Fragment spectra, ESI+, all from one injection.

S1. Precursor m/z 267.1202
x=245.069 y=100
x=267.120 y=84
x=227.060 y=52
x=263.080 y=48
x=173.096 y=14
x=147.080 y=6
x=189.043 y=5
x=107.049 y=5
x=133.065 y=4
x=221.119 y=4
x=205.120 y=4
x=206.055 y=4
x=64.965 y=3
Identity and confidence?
Composition C12H20NaO5+; not identified further. This ion alone may not settle the call. Much of the strong signal is not assigned to this ion. Eluted at 3.2 min.

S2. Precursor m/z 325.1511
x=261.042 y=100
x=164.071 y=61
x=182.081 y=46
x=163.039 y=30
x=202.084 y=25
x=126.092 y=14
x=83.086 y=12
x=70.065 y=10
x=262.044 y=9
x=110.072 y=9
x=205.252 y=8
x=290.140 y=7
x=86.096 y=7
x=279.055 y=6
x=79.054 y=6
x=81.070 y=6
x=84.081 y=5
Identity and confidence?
Tentative composition C17H22N2NaO3+. This ion alone may not settle the call. Eluted at 3.2 min.
Fragment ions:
  202.084: C10H13NNaO2+
  182.081: C9H12NO3+
  164.071: C9H10NO2+
  163.039: C9H7O3+
  126.092: C7H12NO+
  86.096: C5H12N+
  84.081: C5H10N+
  83.086: C6H11+
  81.070: C6H9+
  79.054: C6H7+
  70.065: C4H8N+

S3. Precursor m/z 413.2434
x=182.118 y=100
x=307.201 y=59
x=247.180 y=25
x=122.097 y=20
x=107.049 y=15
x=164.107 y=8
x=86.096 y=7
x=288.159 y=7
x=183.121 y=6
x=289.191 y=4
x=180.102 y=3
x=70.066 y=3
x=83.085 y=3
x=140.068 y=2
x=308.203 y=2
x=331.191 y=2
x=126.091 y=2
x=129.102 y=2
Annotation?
Tentative composition C24H33N2O4+. Eluted at 3.2 min.
Fragment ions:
  307.201: C17H27N2O3+
  288.159: C17H22NO3+
  247.180: C15H23N2O+
  182.118: C10H16NO2+
  164.107: C10H14NO+
  122.097: C8H12N+
  107.049: C7H7O+
  86.096: C5H12N+

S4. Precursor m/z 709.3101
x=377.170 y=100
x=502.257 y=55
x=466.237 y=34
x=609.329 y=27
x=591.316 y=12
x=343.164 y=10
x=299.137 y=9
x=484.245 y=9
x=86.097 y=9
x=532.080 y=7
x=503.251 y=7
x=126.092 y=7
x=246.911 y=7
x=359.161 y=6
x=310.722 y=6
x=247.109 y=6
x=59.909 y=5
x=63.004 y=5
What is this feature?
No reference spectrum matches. Formula candidates: C39H46N2NaO9+ (78% of fragment height). Small ions: 86.097 C5H12N+. Eluted at 3.2 min.

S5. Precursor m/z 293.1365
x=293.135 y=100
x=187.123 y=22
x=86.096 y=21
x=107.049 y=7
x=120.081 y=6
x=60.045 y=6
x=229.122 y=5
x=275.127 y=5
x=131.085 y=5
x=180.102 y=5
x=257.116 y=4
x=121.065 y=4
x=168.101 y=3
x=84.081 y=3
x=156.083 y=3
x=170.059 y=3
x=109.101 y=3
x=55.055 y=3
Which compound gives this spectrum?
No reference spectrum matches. No formula scored well. Losses from the precursor: H2O to 275.127, 2 H2O to 257.116, C6H10O5 to 131.085. Small ions: 131.085 C10H11+, 121.065 C8H9O+, 120.081 C8H10N+, 109.101 C8H13+, 107.049 C7H7O+, 86.096 C5H12N+, 84.081 C5H10N+, 60.045 C2H6NO+, 55.055 C4H7+. Commonly read as 120.081 (phenylalanine immonium), 86.096 (leucine or isoleucine immonium), though other structures fit. Eluted at 3.2 min.

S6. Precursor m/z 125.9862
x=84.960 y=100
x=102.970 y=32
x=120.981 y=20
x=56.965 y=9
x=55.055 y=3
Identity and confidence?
Reads as calcium adduct ion (CaC3H4NO2+). Eluted at 3.2 min.

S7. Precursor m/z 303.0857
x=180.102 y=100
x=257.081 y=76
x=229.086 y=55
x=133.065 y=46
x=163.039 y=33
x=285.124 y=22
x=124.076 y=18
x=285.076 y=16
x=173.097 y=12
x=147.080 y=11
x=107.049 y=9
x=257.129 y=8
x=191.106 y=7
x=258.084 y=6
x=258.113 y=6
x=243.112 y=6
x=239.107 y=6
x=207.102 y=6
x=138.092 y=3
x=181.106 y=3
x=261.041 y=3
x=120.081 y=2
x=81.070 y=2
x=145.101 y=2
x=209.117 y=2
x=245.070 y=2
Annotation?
C16H15O6+; most likely C16H14O6 as [M+H]+. No structure assigned. Eluted at 3.2 min.
Possible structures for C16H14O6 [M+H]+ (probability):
  0.15 marsupsin, COc1cc(O)cc2c1C(=O)C(O)(Cc1ccc(O)cc1)O2
  0.04 COc1cc(O)c2c(c1)OC(c1ccc(O)cc1)C(O)C2=O
  0.81 something else
Fragment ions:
  285.076: C16H13O5+ (loss of H2O)
  257.081: C15H13O4+ (loss of CH2O2)
  229.086: C14H13O3+ (loss of C2H2O3)
  173.097: C12H13O+
  163.039: C9H7O3+
  147.080: C10H11O+
  133.065: C9H9O+
  107.049: C7H7O+

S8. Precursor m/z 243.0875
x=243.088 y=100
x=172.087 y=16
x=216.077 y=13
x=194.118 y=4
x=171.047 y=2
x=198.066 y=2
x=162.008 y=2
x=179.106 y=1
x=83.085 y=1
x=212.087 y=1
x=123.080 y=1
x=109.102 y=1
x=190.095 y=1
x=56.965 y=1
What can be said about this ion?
[M+H]+ of C12H10N4O2, probably lumichrome, Cc1cc2nc3[nH]c(=O)[nH]c(=O)c3nc2cc1C. Class: Pteridines and derivatives. Eluted at 3.2 min.
Possible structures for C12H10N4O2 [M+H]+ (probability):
  0.89 lumichrome, Cc1cc2nc3[nH]c(=O)[nH]c(=O)c3nc2cc1C
  0.11 something else
Fragment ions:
  243.088: C12H11N4O2+ precursor
  216.077: C11H10N3O2+ (loss of HCN)
  198.066: C11H8N3O+ (loss of CH3NO)
  172.087: C10H10N3+ (loss of C2HNO2)

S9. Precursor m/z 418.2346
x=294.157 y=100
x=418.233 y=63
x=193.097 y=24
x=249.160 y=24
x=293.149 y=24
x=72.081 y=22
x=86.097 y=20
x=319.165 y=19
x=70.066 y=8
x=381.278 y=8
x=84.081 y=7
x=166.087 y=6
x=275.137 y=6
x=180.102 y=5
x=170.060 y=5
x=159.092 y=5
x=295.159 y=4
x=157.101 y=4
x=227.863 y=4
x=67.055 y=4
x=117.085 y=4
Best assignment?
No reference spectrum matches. No formula scored well. Small ions: 86.097 C5H12N+, 84.081 C5H10N+, 72.081 C4H10N+, 70.066 C4H8N+. Commonly read as 86.097 (leucine or isoleucine immonium), though other structures fit. Eluted at 3.2 min.

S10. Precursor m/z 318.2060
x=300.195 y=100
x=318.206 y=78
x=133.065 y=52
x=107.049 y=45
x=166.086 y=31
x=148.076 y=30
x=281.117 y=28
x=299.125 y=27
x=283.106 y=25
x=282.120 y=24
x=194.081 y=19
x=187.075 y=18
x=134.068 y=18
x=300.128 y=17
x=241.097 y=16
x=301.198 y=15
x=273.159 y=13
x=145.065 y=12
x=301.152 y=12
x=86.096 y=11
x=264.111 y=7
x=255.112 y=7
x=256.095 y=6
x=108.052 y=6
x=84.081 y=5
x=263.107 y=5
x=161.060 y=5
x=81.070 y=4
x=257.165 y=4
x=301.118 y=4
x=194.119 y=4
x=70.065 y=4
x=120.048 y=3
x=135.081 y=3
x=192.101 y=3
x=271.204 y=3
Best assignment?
Tentative composition C19H28NO3+. Eluted at 3.2 min.
Fragment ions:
  318.206: C19H28NO3+ precursor
  300.195: C19H26NO2+ (loss of H2O)
  194.081: C10H12NO3+
  187.075: C12H11O2+
  166.086: C9H12NO2+
  161.060: C10H9O2+
  148.076: C9H10NO+
  145.065: C10H9O+
  133.065: C9H9O+
  107.049: C7H7O+
  86.096: C5H12N+
  84.081: C5H10N+
  81.070: C6H9+

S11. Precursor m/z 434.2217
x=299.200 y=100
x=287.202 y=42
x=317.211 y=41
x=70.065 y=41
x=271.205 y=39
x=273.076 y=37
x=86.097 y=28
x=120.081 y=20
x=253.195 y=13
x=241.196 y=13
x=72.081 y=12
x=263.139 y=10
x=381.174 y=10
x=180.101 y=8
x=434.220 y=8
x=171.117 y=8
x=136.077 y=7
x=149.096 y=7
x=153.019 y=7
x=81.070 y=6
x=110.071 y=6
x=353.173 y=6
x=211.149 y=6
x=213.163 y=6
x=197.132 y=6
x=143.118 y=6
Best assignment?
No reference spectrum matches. No formula scored well. Small ions: 171.117 C13H15+, 149.096 C10H13O+, 136.077 C8H10NO+, 120.081 C8H10N+, 110.071 C5H8N3+, 86.097 C5H12N+, 81.070 C6H9+, 72.081 C4H10N+, 70.065 C4H8N+. Commonly read as 120.081 (phenylalanine immonium), 86.097 (leucine or isoleucine immonium), 70.065 (proline immonium), though other structures fit. Eluted at 3.3 min.

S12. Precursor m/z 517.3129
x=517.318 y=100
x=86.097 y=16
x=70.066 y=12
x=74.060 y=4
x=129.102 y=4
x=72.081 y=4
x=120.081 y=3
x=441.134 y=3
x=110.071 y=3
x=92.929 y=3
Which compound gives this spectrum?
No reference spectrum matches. No formula scored well. Small ions: 120.081 C8H10N+, 86.097 C5H12N+, 74.060 C3H8NO+, 72.081 C4H10N+, 70.066 C4H8N+. Commonly read as 120.081 (phenylalanine immonium), 86.097 (leucine or isoleucine immonium), 70.066 (proline immonium), though other structures fit. Eluted at 3.3 min.

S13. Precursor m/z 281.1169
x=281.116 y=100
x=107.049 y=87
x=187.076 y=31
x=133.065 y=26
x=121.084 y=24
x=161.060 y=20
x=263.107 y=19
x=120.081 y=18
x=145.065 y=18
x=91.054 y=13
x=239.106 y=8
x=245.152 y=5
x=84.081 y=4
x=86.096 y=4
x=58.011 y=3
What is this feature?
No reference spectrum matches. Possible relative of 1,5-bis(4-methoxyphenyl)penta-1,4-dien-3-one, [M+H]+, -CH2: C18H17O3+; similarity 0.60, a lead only. No formula scored well. Losses from the precursor: H2O to 263.107. Small ions: 120.081 C8H10N+, 107.049 C7H7O+, 91.054 C7H7+. Commonly read as 120.081 (phenylalanine immonium), 91.054 (benzyl or tropylium), though other structures fit. Eluted at 3.3 min.

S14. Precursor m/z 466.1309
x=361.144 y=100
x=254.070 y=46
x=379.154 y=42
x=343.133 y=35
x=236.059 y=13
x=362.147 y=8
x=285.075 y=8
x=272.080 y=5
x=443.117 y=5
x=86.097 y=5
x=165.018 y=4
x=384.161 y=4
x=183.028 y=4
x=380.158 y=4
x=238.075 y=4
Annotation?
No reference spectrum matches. Formula candidates: C17H28N3O8S2+ (93% of fragment height). Eluted at 3.3 min.

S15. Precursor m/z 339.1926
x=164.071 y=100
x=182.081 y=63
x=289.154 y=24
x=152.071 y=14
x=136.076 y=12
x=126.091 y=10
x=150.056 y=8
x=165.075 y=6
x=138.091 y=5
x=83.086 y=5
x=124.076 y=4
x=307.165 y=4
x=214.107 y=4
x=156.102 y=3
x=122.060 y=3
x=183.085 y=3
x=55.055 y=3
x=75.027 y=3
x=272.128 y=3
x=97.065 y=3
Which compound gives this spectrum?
Tentative composition C20H28NaO3+. This ion alone may not settle the call. Much of the strong signal is not assigned to this ion. Eluted at 3.3 min.

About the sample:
Species: Rattus norvegicus
Mass spectrometer: maXis
Study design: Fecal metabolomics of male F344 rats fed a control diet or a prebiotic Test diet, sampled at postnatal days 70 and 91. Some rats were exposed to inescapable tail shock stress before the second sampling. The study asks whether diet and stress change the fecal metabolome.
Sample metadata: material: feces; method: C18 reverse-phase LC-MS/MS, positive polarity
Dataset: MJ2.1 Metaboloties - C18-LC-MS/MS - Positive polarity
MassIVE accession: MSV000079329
